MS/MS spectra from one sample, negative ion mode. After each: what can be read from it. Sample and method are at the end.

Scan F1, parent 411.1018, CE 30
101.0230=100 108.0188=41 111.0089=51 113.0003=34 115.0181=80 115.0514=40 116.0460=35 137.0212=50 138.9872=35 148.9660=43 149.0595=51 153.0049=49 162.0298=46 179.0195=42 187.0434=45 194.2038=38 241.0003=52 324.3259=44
Low-mass fragments fit 108.0188 C4H2N3O-, 101.0230 C4H5O3-. Elutes at 355 s.

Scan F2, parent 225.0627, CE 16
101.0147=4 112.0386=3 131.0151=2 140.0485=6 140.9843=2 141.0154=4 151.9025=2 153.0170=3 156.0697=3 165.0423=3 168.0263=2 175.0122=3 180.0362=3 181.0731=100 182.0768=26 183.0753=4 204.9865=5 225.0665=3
Losses from the precursor: CO2 to 181.0731. Tentative formulas, best first: C6H14N2O5P- (40% of fragment height). Elutes at 363 s.

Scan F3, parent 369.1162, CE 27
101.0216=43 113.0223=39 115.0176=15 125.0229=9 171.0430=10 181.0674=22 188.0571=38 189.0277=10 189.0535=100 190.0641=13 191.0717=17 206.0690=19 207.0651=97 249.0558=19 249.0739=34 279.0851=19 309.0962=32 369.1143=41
Tentative composition C17H21O9-. Elutes at 367 s.
Annotated peaks: 125.0229 = C6H5O3- | 171.0430 = C11H7O2- | 189.0535 = C11H9O3- | 207.0651 = C11H11O4- | 249.0739 = C13H13O5- | 279.0851 = C14H15O6- | 309.0962 = C15H17O7- | 369.1143 = C17H21O9- precursor

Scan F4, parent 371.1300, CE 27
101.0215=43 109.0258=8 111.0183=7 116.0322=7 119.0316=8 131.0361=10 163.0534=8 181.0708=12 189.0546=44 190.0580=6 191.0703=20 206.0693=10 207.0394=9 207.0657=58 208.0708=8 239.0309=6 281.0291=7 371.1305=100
Low-mass fragments fit 111.0183 C4H3N2O2-. Elutes at 367 s.

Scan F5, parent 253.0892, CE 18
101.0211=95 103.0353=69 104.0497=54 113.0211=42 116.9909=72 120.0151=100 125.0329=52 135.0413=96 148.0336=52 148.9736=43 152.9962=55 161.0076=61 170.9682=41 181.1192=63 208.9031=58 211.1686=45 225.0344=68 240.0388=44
Tentative composition C13H17O3S-. This ion alone may not settle the call. Much of the strong signal is not assigned to this ion. Elutes at 367 s.

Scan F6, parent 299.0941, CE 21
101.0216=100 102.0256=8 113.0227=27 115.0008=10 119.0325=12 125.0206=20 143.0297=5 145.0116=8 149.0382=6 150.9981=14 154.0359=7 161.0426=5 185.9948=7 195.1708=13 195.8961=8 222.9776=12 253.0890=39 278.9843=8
Tentative composition C14H19O5S-. Much of the strong signal is not assigned to this ion. Elutes at 368 s.

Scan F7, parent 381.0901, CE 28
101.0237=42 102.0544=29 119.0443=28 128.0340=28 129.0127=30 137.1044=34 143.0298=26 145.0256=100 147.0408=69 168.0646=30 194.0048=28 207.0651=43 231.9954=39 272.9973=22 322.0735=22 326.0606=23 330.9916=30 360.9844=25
Low-mass fragments fit 128.0340 C5H6NO3-, 102.0544 C4H8NO2-, 101.0237 C4H5O3-. Elutes at 371 s.

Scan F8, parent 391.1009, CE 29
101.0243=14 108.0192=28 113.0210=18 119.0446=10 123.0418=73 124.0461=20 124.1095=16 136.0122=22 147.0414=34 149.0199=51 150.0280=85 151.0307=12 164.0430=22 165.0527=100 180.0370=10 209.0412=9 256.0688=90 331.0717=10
Low-mass fragments fit 108.0192 C4H2N3O-, 101.0243 C4H5O3-. Elutes at 372 s.

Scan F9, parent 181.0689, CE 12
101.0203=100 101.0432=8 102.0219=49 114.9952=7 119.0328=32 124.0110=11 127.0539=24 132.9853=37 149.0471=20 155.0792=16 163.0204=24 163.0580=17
Losses from the precursor: H2O to 163.0580. Elutes at 376 s.

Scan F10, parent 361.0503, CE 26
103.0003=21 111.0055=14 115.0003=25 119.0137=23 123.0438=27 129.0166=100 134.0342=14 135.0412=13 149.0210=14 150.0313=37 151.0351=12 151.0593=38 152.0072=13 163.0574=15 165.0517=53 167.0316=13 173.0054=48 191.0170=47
Not annotated. Elutes at 381 s.

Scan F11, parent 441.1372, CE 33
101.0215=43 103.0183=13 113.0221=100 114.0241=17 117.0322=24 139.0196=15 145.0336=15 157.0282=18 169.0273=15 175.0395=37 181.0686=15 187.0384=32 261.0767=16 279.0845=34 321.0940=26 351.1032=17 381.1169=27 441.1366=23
Losses from the precursor: C2H4O2 to 381.1169, C6H10O5 to 279.0845, C6H12O6 to 261.0767, C12H20O10 to 117.0322. Elutes at 382 s.

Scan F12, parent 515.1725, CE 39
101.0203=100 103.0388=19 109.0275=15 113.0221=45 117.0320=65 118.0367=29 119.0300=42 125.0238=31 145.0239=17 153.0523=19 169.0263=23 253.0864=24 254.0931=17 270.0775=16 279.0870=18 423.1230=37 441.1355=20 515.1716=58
Low-mass fragments fit 125.0238 C6H5O3-, 103.0388 C4H7O3-. Elutes at 390 s.

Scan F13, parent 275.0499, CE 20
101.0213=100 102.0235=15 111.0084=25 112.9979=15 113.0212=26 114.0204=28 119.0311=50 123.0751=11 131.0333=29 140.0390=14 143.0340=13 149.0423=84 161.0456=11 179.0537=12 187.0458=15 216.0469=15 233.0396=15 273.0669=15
Losses from the precursor: C2H2O to 233.0396, C6H10O5 to 112.9979. Low-mass fragments fit 111.0084 C5H3O3-. Elutes at 400 s.

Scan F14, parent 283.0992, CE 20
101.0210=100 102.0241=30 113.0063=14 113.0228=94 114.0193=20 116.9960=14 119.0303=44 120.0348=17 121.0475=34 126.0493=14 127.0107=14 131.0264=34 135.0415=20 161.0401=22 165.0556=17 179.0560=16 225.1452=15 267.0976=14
Losses from the precursor: C6H10O5 to 121.0475. Low-mass fragments fit 113.0228 C5H5O3-. Possible markers: 113.0228 (hexuronic acid or hexose fragment). Elutes at 404 s.

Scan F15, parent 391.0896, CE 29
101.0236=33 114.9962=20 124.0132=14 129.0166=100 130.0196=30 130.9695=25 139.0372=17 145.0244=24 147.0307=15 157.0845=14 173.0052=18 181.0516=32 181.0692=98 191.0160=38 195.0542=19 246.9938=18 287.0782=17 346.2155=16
Low-mass fragments fit 101.0236 C4H5O3-. Elutes at 405 s.

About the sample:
Source: Homo sapiens
Mass spectrometer: Agilent 6550 QTOF
Study design: Case-control metabolomics of follicular fluid from women undergoing IVF, comparing women with unexplained infertility to controls whose male partners had abnormal semen parameters. Samples were analysed by HILIC and reversed-phase LC-MS/MS in positive and negative modes.
This injection: clinical group: unexplained infertility; method: HILIC negative mode; material: follicular fluid; fertility status: UI; sample source: Follicular fluid
Study: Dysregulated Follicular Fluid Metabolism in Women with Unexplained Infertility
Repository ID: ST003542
